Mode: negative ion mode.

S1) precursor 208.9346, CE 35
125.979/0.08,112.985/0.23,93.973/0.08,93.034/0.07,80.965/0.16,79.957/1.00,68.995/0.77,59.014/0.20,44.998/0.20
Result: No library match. No confident formula. Observed at 716 s.

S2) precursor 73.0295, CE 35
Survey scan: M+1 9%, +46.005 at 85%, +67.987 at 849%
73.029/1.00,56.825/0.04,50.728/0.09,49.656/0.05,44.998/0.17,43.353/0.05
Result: Composition C3H5O2-; not identified further. This scan alone may not settle the call. Observed at 716 s.

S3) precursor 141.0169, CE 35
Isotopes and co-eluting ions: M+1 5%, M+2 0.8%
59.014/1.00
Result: Probably not a sample metabolite as such: salt cluster ion, C4H6O4Na-. This scan alone may not settle the call. Estimated probability 0.95. Observed at 718 s.

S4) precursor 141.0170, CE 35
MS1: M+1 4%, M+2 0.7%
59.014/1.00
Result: Probably not a sample metabolite as such: salt cluster ion, C4H6O4Na-. This scan alone may not settle the call. Estimated probability 0.95. Observed at 714 s.

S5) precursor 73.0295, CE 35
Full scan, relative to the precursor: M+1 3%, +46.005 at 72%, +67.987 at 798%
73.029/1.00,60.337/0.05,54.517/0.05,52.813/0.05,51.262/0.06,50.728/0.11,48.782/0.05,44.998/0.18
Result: Composition C3H5O2-; not identified further. This scan alone may not settle the call. Observed at 712 s.

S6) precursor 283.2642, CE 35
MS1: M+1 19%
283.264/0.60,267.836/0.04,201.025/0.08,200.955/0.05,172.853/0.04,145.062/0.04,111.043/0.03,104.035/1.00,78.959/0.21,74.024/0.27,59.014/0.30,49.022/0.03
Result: Composition C18H35O2-; not identified further. Much of the strong signal is not assigned to this ion. Observed at 718 s.

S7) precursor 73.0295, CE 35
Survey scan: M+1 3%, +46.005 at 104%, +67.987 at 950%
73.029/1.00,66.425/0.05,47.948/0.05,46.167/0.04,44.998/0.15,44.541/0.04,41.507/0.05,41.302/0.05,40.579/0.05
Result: Composition C3H5O2-; not identified further. This scan alone may not settle the call. Observed at 726 s.

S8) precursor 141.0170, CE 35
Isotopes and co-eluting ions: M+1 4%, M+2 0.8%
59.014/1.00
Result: Probably not a sample metabolite as such: salt cluster ion, C4H6O4Na-. This scan alone may not settle the call. Estimated probability 0.95. Observed at 710 s.

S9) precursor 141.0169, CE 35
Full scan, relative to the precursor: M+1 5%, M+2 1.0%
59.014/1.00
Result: Probably not a sample metabolite as such: salt cluster ion, C4H6O4Na-. This scan alone may not settle the call. Estimated probability 0.95. Observed at 727 s.

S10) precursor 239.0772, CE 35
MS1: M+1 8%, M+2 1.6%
179.056/0.16 <C6H11O6- (loss of C2H4O2)>,161.045/0.05 <C6H9O5- (loss of C2H6O3)>,117.019/0.03,99.009/0.04 <C4H3O3- (loss of C4H12O5)>,87.009/0.18 <C3H3O3- (loss of C5H12O5)>,85.029/0.03,71.014/0.04,59.014/1.00 <C2H3O2- (loss of C6H12O6)>,44.998/0.02
Result: [M+CH3COO]- of C6H12O6; probably myo-Inositol, OC1C(O)C(O)C(O)C(O)C1O or a near isomer. Class: Organooxygen compounds. Estimated probability 0.71. Observed at 715 s.
Possible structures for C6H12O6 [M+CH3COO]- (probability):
  0.71 myo-Inositol, OC1C(O)C(O)C(O)C(O)C1O
  0.29 none of these

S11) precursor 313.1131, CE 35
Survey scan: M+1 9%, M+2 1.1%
145.061/1.00 <C5H9N2O3- (loss of C7H8N2O3)>,128.035/0.08 <C5H6NO3- (loss of C7H11N3O3)>,127.051/0.30 <C5H7N2O2- (loss of C7H10N2O4)>,109.040/0.06 <C5H5N2O->,84.045/0.03,61.988/0.06
Result: Best ion formula, uncertain: C12H17N4O6-. Estimated probability 0.54. Observed at 711 s.

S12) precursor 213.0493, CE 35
131.046/0.94 <C4H7N2O3- (loss of C2H3NaO2)>,121.045/0.05,114.019/0.59 <C4H4NO3- (loss of C2H6NNaO2)>,113.035/1.00 <C4H5N2O2- (loss of C2H5NaO3)>,112.985/0.24 <C2H2NaO4- (loss of C4H8N2O)>,107.990/0.05,95.025/0.25 <C4H3N2O- (loss of C2H7NaO4)>,87.009/0.11 <C3H3O3- (loss of C3H7N2NaO2)>,78.959/0.51,75.008/0.16 <C2H3O3- (loss of C4H7N2NaO2)>,72.009/0.12 <C2H2NO2- (loss of C4H8NNaO3)>,71.025/0.12 <C2H3N2O- (loss of C4H7NaO4)>,70.030/0.43 <C3H4NO- (loss of C3H6NNaO4)>,68.995/0.71 <CH2NaO2- (loss of C5H8N2O3)>,67.939/0.05,59.014/0.09 <C2H3O2- (loss of C4H7N2NaO3)>,58.030/0.08 <C2H4NO- (loss of C4H6NNaO4)>,41.998/0.68 <CNO- (loss of C5H10NNaO4)>
Result: Tentatively Glutamine, NC(=O)CCC(N)C(=O)O (C5H10N2O3, [M-H+HCOONa]-). Another ion of the same compound would help confirm this. Estimated probability 0.58. Observed at 725 s.

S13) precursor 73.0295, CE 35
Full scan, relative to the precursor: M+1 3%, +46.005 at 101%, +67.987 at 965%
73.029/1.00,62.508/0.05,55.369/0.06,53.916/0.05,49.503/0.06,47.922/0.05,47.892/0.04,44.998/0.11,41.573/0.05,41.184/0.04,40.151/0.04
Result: Composition C3H5O2-; not identified further. Observed at 721 s.

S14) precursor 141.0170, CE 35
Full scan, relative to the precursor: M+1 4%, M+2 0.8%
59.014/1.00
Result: Probably not a sample metabolite as such: salt cluster ion, C4H6O4Na-. This scan alone may not settle the call. Estimated probability 0.95. Observed at 723 s.

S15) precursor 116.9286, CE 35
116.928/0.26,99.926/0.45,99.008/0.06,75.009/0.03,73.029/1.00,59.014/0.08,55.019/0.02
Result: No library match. No confident formula. The spectrum may be mixed. Observed at 709 s.

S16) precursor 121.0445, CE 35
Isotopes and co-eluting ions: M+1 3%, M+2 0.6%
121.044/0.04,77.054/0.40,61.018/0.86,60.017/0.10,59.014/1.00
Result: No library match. No confident formula. Losses from the precursor: CO2 to 77.054. Observed at 711 s.

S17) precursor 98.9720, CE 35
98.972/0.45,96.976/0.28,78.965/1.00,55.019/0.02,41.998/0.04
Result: Likely inorganic or metal-containing ion. Estimated probability 0.80. Observed at 722 s.

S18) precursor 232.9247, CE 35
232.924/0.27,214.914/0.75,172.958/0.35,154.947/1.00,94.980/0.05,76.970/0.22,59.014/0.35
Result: Likely inorganic or metal-containing ion. Estimated probability 0.80. Observed at 725 s.

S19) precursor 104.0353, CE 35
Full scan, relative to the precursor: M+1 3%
104.035/0.15 <C3H6NO3- (precursor)>,74.024/1.00 <C2H4NO2- (loss of CH2O)>,44.002/0.03,41.998/0.11 <CNO- (loss of C2H6O2)>
Result: Tentatively SERINE, NC(CO)C(=O)O (C3H7NO3, [M-H]-). Class: Carboxylic acids and derivatives. Estimated probability 0.52. Observed at 719 s.
Possible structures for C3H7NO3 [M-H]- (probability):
  0.52 SERINE, NC(CO)C(=O)O
  0.48 none of these

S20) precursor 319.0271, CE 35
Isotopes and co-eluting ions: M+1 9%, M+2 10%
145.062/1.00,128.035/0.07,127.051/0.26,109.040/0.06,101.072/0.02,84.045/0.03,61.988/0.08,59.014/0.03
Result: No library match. Formula candidates: C9H12N4O5PS- 0.53. Top candidate: [M-H]- of C9H13N4O5PS. Assuming C9H12N4O5PS-: peaks explained: 127.051 C5H7N2O2-, 109.040 C5H5N2O-. Observed at 710 s.

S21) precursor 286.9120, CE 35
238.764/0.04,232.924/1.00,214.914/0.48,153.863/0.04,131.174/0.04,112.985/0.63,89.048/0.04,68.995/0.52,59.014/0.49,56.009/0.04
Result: Likely inorganic or metal-containing ion. Estimated probability 0.80. Observed at 722 s.

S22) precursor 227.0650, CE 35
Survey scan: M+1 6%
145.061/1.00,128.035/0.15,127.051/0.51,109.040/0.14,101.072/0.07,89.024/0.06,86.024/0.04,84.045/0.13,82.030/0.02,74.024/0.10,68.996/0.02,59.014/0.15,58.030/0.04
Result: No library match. No confident formula. By mass alone: 145.061 C5H9N2O3-, 128.035 C5H6NO3-, 127.051 C5H7N2O2-, 101.072 C4H9N2O-, 89.024 C3H5O3-, 84.045 C4H6NO-, 74.024 C2H4NO2-, 59.014 C2H3O2-. Observed at 710 s.

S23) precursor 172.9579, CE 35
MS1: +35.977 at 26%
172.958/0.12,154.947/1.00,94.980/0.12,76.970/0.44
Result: Likely inorganic or metal-containing ion. Estimated probability 0.80. Observed at 724 s.

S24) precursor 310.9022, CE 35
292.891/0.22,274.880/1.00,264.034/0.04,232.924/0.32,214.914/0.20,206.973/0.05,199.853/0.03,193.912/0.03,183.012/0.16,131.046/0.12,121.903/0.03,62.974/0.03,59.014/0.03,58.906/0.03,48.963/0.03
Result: Likely inorganic or metal-containing ion. Estimated probability 0.80. Observed at 722 s.

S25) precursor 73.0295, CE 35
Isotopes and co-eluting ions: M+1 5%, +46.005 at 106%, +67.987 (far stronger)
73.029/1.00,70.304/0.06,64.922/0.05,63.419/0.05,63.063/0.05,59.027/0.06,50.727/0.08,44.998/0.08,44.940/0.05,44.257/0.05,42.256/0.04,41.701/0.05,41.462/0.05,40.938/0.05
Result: Composition C3H5O2-; not identified further. Observed at 707 s.

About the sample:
Organism: Homo sapiens
Acquired on: Thermo Orbitrap Fusion Lumos Tribrid
Preparation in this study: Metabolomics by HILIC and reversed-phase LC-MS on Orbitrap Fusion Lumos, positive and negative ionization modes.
Material: CAR-T cells
Method: HILIC negative mode
Health: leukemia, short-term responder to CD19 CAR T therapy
Treatment: untreated control
Project: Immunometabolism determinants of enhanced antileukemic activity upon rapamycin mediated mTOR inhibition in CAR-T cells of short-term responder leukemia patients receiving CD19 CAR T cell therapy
